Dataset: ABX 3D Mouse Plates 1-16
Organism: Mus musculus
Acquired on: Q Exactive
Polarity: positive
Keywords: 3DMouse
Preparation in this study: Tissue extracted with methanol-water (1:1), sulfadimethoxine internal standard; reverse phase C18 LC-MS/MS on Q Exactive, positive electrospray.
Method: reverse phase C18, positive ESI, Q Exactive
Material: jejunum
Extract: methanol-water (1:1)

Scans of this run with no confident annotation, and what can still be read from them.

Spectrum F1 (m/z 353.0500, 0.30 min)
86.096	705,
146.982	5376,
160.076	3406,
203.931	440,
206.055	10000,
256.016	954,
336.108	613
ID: Fragments with one fitting formula: 86.096 C5H12N+. Tentative formulas, best first: C12H15N2NaO7P+ (79% of fragment height).

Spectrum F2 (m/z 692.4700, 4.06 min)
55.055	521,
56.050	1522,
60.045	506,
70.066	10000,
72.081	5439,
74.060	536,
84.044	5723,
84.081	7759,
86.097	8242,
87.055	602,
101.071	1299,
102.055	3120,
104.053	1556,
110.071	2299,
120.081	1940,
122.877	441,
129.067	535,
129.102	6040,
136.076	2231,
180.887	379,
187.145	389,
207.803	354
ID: Fragments with one fitting formula: 136.076 C8H10NO+, 129.102 C6H13N2O+, 120.081 C8H10N+, 110.071 C5H8N3+, 102.055 C4H8NO2+, 101.071 C4H9N2O+, 87.055 C3H7N2O+, 86.097 C5H12N+, 84.081 C5H10N+, 84.044 C4H6NO+, 74.060 C3H8NO+, 72.081 C4H10N+, 70.066 C4H8N+, 60.045 C2H6NO+, 56.050 C3H6N+, 55.055 C4H7+.

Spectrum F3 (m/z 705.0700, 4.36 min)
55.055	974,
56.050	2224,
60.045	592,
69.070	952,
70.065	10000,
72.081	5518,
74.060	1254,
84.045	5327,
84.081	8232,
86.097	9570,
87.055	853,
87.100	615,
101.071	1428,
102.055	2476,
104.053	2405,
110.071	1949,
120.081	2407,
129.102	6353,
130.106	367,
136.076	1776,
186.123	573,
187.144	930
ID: Fragments with one fitting formula: 129.102 C6H13N2O+, 120.081 C8H10N+, 110.071 C5H8N3+, 102.055 C4H8NO2+, 101.071 C4H9N2O+, 87.055 C3H7N2O+, 86.097 C5H12N+, 84.081 C5H10N+, 84.045 C4H6NO+, 74.060 C3H8NO+, 72.081 C4H10N+, 70.065 C4H8N+, 69.070 C5H9+, 60.045 C2H6NO+, 56.050 C3H6N+, 55.055 C4H7+.

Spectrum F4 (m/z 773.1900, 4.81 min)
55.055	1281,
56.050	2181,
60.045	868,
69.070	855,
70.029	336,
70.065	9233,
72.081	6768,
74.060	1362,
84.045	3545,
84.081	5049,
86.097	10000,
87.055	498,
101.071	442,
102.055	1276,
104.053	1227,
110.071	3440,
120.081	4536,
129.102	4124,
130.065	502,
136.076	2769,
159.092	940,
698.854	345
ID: Fragments with one fitting formula: 159.092 C10H11N2+, 136.076 C8H10NO+, 130.065 C9H8N+, 129.102 C6H13N2O+, 120.081 C8H10N+, 110.071 C5H8N3+, 102.055 C4H8NO2+, 86.097 C5H12N+, 84.081 C5H10N+, 84.045 C4H6NO+, 74.060 C3H8NO+, 72.081 C4H10N+, 70.065 C4H8N+, 69.070 C5H9+, 60.045 C2H6NO+, 56.050 C3H6N+, 55.055 C4H7+.

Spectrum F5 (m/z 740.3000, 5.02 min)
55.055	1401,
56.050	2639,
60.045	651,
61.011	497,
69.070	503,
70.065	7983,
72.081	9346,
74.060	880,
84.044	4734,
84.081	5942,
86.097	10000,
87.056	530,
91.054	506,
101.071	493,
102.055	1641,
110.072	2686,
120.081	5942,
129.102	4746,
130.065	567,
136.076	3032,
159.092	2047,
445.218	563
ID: Fragments with one fitting formula: 159.092 C10H11N2+, 136.076 C8H10NO+, 130.065 C9H8N+, 129.102 C6H13N2O+, 120.081 C8H10N+, 102.055 C4H8NO2+, 91.054 C7H7+, 87.056 C3H7N2O+, 86.097 C5H12N+, 84.081 C5H10N+, 84.044 C4H6NO+, 74.060 C3H8NO+, 72.081 C4H10N+, 70.065 C4H8N+, 69.070 C5H9+, 60.045 C2H6NO+, 56.050 C3H6N+, 55.055 C4H7+.

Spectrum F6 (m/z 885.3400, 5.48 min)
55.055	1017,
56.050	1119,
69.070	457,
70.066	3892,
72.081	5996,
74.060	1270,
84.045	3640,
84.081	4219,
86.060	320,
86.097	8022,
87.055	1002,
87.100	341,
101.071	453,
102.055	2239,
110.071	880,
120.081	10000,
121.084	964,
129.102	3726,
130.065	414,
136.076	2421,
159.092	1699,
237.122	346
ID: Fragments with one fitting formula: 159.092 C10H11N2+, 136.076 C8H10NO+, 129.102 C6H13N2O+, 120.081 C8H10N+, 110.071 C5H8N3+, 102.055 C4H8NO2+, 87.055 C3H7N2O+, 86.097 C5H12N+, 84.081 C5H10N+, 84.045 C4H6NO+, 74.060 C3H8NO+, 72.081 C4H10N+, 70.066 C4H8N+, 56.050 C3H6N+, 55.055 C4H7+.

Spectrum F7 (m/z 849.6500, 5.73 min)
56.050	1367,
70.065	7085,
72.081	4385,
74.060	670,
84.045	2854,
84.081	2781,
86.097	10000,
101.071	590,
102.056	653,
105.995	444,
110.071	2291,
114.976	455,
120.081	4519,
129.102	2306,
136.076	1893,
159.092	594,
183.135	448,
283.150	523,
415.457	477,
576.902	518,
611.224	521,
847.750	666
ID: Fragments with one fitting formula: 136.076 C8H10NO+, 129.102 C6H13N2O+, 120.081 C8H10N+, 110.071 C5H8N3+, 102.056 C4H8NO2+, 101.071 C4H9N2O+, 86.097 C5H12N+, 84.081 C5H10N+, 84.045 C4H6NO+, 74.060 C3H8NO+, 72.081 C4H10N+, 70.065 C4H8N+, 56.050 C3H6N+.

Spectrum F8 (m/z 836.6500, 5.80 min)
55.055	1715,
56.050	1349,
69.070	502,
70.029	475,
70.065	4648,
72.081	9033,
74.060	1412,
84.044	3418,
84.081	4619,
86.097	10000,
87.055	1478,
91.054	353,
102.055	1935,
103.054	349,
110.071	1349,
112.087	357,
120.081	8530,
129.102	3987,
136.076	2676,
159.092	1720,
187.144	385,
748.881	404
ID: Fragments with one fitting formula: 159.092 C10H11N2+, 136.076 C8H10NO+, 129.102 C6H13N2O+, 120.081 C8H10N+, 110.071 C5H8N3+, 102.055 C4H8NO2+, 87.055 C3H7N2O+, 86.097 C5H12N+, 84.081 C5H10N+, 84.044 C4H6NO+, 74.060 C3H8NO+, 72.081 C4H10N+, 70.065 C4H8N+, 69.070 C5H9+, 56.050 C3H6N+, 55.055 C4H7+.
